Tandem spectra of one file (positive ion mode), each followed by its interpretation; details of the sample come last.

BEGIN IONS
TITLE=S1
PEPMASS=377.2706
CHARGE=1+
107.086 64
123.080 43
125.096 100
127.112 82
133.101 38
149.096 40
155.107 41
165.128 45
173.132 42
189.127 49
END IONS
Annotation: Ranked ion formulas (unconfirmed): C20H41O4S+, score 0.80. Top candidate: [M+H]+ of C20H40O4S. Assuming C20H41O4S+: fragments: 189.127 C13H17O+, 173.132 C13H17+, 165.128 C11H17O+, 155.107 C9H15O2+, 149.096 C10H13O+, 127.112 C8H15O+, 107.086 C8H11+. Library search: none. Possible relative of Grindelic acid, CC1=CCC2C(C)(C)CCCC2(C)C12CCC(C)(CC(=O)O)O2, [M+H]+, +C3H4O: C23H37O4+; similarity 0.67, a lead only. RT = 4.6 min

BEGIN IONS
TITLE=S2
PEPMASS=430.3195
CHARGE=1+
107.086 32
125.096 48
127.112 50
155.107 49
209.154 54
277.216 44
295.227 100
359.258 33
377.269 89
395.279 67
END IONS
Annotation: Low-mass fragments fit 155.107 C9H15O2+, 127.112 C8H15O+, 107.086 C8H11+. Formula: undetermined. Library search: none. RT = 4.6 min

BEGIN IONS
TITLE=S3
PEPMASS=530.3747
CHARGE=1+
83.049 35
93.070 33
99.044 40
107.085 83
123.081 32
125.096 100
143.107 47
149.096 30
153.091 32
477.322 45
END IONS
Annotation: Low-mass fragments fit 153.091 C9H13O2+, 149.096 C10H13O+, 143.107 C8H15O2+, 107.085 C8H11+, 99.044 C5H7O2+, 93.070 C7H9+, 83.049 C5H7O+. Formula: undetermined. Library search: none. RT = 4.6 min

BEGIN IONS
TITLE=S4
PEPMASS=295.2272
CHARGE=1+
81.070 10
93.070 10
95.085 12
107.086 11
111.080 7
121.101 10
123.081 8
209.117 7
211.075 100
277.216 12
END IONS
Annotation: C18H31O3+; most likely C18H30O3 as [M+H]+. No structure assigned. Much of the strong signal is not assigned to this ion. RT = 4.6 min

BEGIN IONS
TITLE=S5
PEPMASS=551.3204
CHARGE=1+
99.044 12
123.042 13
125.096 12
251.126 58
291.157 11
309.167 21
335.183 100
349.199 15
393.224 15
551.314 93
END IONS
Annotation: Low-mass fragments fit 99.044 C5H7O2+. Formula: undetermined. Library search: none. RT = 4.6 min

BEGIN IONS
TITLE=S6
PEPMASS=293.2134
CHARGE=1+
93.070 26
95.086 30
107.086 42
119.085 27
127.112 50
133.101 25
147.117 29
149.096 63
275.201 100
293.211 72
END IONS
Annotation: Low-mass fragments fit 93.070 C7H9+. Formula: undetermined. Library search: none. RT = 4.6 min

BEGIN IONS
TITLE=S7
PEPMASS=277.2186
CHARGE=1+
81.070 45 C6H9+
93.070 76 C7H9+
95.086 56 C7H11+
107.086 82 C8H11+
121.101 78
123.080 56
135.117 76 C10H15+
149.133 72 C11H17+
201.164 43 C15H21+ (C3H8O2 lost)
277.216 100 C18H29O2+ (precursor)
END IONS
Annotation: Ion formula probably C18H29O2+. (p = 0.80). RT = 4.7 min

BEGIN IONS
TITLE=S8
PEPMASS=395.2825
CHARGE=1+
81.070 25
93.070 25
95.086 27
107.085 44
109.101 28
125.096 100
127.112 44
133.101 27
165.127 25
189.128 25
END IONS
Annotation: Low-mass fragments fit 165.127 C11H17O+, 127.112 C8H15O+, 109.101 C8H13+, 107.085 C8H11+, 95.086 C7H11+, 93.070 C7H9+, 81.070 C6H9+. Ranked ion formulas (unconfirmed): C20H43O5S+, score 0.26; C22H40N2O2P+, score 0.08. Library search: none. RT = 4.7 min

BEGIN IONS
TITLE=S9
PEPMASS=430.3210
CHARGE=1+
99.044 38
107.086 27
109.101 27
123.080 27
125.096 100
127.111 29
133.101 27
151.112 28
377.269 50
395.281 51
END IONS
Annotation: Low-mass fragments fit 151.112 C10H15O+, 109.101 C8H13+, 107.086 C8H11+, 99.044 C5H7O2+. Formula: undetermined. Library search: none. RT = 4.7 min

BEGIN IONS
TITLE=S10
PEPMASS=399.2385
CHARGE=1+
81.070 19 C6H9+
83.086 22 C6H11+
97.101 64 C7H13+
107.086 23 C8H11+
109.101 100 C8H13+
125.096 70
173.118 12 C9H17O3+
189.112 43 C9H17O4+
227.128 21 C12H19O4+
399.238 51 C21H35O7+ (precursor)
END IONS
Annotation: C21H35O7+; most likely C21H34O7 as [M+H]+. No structure assigned. (p = 0.74). RT = 4.7 min

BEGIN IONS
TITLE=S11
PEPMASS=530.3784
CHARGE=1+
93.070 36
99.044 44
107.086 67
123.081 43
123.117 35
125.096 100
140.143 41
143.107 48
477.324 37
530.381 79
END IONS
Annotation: Low-mass fragments fit 143.107 C8H15O2+, 140.143 C9H18N+, 123.117 C9H15+, 107.086 C8H11+, 99.044 C5H7O2+, 93.070 C7H9+. Formula: undetermined. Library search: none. RT = 4.7 min

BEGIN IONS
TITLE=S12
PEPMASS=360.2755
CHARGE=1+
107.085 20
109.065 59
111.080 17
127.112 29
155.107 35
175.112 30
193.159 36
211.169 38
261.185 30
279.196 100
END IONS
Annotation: Ranked ion formulas (unconfirmed): C19H38NO5+, score 0.60. Assuming C19H38NO5+: fragments: 279.196 C17H27O3+, 261.185 C17H25O2+, 211.169 C13H23O2+, 193.159 C13H21O+, 175.112 C12H15O+, 155.107 C9H15O2+, 127.112 C8H15O+, 111.080 C7H11O+, 109.065 C7H9O+, 107.085 C8H11+. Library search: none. RT = 4.7 min

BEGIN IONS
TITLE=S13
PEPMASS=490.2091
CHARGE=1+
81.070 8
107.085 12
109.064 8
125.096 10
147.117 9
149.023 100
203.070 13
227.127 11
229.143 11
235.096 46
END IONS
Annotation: Low-mass fragments fit 147.117 C11H15+, 107.085 C8H11+, 81.070 C6H9+. Ranked ion formulas (unconfirmed): C25H32NO9+, score 0.22. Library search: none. RT = 4.8 min

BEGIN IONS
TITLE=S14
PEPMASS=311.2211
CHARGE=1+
93.070 86 C7H9+
95.085 78 C7H11+
107.086 69 C8H11+
109.101 67 C8H13+
121.101 72
125.096 60
149.132 72 C11H17+
209.117 65 C12H17O3+
275.200 62 C18H27O2+ (2 H2O lost)
293.211 100 C18H29O3+ (H2O lost)
END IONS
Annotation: Tentatively Sterebin A, CC(=O)C=CC1C(C)(O)C(O)C(O)C2C(C)(C)CCCC21C (C18H30O4, [M+H]+). (p = 0.52). RT = 4.9 min.
Chance of each structure for C18H30O4 [M+H]+: Sterebin A, CC(=O)C=CC1C(C)(O)C(O)C(O)C2C(C)(C)CCCC21C 0.52 | none of these 0.48

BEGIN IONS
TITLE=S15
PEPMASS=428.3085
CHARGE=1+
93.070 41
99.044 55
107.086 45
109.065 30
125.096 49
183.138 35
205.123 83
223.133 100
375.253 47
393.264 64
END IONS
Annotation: Low-mass fragments fit 109.065 C7H9O+, 107.086 C8H11+, 99.044 C5H7O2+, 93.070 C7H9+. Formula: undetermined. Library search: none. RT = 4.9 min

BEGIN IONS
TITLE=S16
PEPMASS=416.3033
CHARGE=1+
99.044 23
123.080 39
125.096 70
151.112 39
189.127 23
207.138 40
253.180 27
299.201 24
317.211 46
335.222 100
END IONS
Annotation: Low-mass fragments fit 151.112 C10H15O+, 99.044 C5H7O2+. Formula: undetermined. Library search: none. RT = 4.9 min

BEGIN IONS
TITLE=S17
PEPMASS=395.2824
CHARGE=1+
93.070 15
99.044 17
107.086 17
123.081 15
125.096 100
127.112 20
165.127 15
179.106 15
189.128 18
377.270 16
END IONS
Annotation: Low-mass fragments fit 165.127 C11H17O+, 127.112 C8H15O+, 107.086 C8H11+, 99.044 C5H7O2+, 93.070 C7H9+. Ranked ion formulas (unconfirmed): C20H43O5S+, score 0.22; C22H40N2O2P+, score 0.10. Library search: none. RT = 4.9 min

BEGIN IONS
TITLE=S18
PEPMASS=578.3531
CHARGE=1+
83.086 56 C6H11+
97.101 61 C7H13+
125.096 100
175.096 46 C8H15O4+
189.112 80 C9H17O4+
213.112 41 C11H17O4+
227.128 93 C12H19O4+
355.212 44 C19H31O6+
373.222 51 C19H33O7+
525.306 43 C28H45O9+ (2 H2O + NH3 lost)
END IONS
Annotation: Ion formula probably C28H52NO11+. RT = 4.9 min

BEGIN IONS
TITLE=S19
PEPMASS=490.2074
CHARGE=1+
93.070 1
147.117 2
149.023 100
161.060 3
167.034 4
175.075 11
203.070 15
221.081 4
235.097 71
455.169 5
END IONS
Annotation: Ranked ion formulas (unconfirmed): C25H32NO9+, score 0.89; C26H36NO4S2+, score 0.10. Top candidate: [M+NH4]+ of C25H28O9. Assuming C25H32NO9+: fragment formulas: 455.169 C25H27O8+, 235.097 C13H15O4+, 203.070 C12H11O3+, 175.075 C11H11O2+, 167.034 C8H7O4+, 149.023 C8H5O3+. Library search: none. RT = 5.0 min

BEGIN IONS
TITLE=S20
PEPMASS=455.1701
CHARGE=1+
149.023 100 C8H5O3+
161.060 4
167.034 4 C8H7O4+
175.075 12 C11H11O2+
203.070 26 C12H11O3+
221.081 4 C12H13O4+
235.096 35 C13H15O4+
253.107 3
289.143 11 C17H21O4+
307.154 1
END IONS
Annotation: Ion formula probably C25H27O8+. This scan alone may not settle the call. (p = 0.81). RT = 5.0 min

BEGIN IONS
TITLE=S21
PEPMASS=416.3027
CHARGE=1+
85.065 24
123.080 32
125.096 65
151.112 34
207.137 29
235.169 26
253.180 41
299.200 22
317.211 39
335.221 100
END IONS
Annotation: Low-mass fragments fit 151.112 C10H15O+, 85.065 C5H9O+. Formula: undetermined. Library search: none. RT = 5.0 min

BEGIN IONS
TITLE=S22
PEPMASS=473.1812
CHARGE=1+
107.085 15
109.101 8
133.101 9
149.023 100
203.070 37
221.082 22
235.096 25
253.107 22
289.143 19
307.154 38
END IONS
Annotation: Ranked ion formulas (unconfirmed): C25H29O9+, score 0.83. Assuming C25H29O9+: fragment formulas: 307.154 C17H23O5+, 289.143 C17H21O4+, 253.107 C13H17O5+, 235.096 C13H15O4+, 221.082 C12H13O4+, 203.070 C12H11O3+, 149.023 C8H5O3+, 109.101 C8H13+, 107.085 C8H11+. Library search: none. RT = 5.0 min

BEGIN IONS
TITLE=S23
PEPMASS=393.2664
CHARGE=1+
93.070 35 C7H9+
99.044 61 C5H7O2+
107.086 39 C8H11+
109.065 47 C7H9O+
125.096 50
163.112 33 C11H15O+
205.122 100 C13H17O2+
223.132 48 C13H19O3+
375.254 30 C23H35O4+ (H2O lost)
393.262 90 C23H37O5+ (precursor)
END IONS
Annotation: Ion formula probably C23H37O5+. (p = 0.79). RT = 5.0 min

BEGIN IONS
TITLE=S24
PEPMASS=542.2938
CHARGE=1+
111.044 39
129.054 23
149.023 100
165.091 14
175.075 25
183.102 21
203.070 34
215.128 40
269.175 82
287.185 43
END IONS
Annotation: Low-mass fragments fit 165.091 C10H13O2+, 129.054 C6H9O3+, 111.044 C6H7O2+. Ranked ion formulas (unconfirmed): C27H44NO10+, score 0.24. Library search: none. RT = 5.0 min

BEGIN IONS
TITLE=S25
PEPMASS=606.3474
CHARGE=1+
83.086 32 C6H11+
97.101 40 C7H13+
125.096 61
175.097 25 C8H15O4+
189.112 59 C9H17O4+
213.112 43 C11H17O4+
227.128 100 C12H19O4+
383.206 33 C20H31O7+
401.217 44 C20H33O8+
553.300 23 C29H45O10+ (2 H2O + NH3 lost)
END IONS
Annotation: Ion formula probably C29H52NO12+. RT = 5.0 min

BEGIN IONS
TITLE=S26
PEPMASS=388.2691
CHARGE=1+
81.070 10 C6H9+
91.054 27 C7H7+
93.070 100 C7H9+
95.049 10 C6H7O+
95.085 8 C7H11+
97.101 9 C7H13+
107.085 10 C8H11+
111.080 25 C7H11O+
125.096 12
170.117 21 C9H16NO2+
END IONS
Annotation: Ion formula probably C20H38NO6+. This scan alone may not settle the call. (p = 0.88). RT = 5.1 min

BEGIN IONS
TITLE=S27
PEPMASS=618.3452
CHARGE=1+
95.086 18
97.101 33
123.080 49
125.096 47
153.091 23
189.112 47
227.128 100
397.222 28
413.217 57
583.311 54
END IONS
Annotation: Low-mass fragments fit 97.101 C7H13+, 95.086 C7H11+. Formula: undetermined. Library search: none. RT = 5.1 min

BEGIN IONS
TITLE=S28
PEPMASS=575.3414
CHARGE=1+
83.086 19 C6H11+
97.101 72 C7H13+
107.086 21 C8H11+
125.096 100
189.112 85 C9H17O4+
227.128 69 C12H19O4+
369.227 33 C20H33O6+
387.238 36 C20H35O7+
415.233 21 C21H35O8+
539.321 20 C29H47O9+ (2 H2O lost)
END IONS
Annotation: Ion formula probably C29H51O11+. RT = 5.1 min

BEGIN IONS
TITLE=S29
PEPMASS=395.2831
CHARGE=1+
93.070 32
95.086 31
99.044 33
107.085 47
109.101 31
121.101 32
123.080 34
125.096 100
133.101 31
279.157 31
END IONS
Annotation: Low-mass fragments fit 109.101 C8H13+, 107.085 C8H11+, 99.044 C5H7O2+, 95.086 C7H11+, 93.070 C7H9+. Ranked ion formulas (unconfirmed): C20H43O5S+, score 0.11. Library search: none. RT = 5.2 min

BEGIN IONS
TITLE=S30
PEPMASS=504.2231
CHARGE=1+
93.070 7 C7H9+
99.044 7 C5H7O2+
107.085 5 C8H11+
119.085 5 C9H11+
123.080 5
149.023 100 C8H5O3+
149.096 4 C10H13O+
235.096 68 C13H15O4+
446.295 6
469.186 5 C26H29O8+ (H2O + NH3 lost)
END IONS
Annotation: C26H34NO9+; most likely C26H30O9 as [M+NH4]+. No structure assigned. This scan alone may not settle the call. (p = 0.81). RT = 5.2 min

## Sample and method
Organism listed for the study: Homo sapiens
Acquired on: Q Exactive
Extract: ethanol
Material: surface swab
Setting: house
Data set: Homechem LCMS data
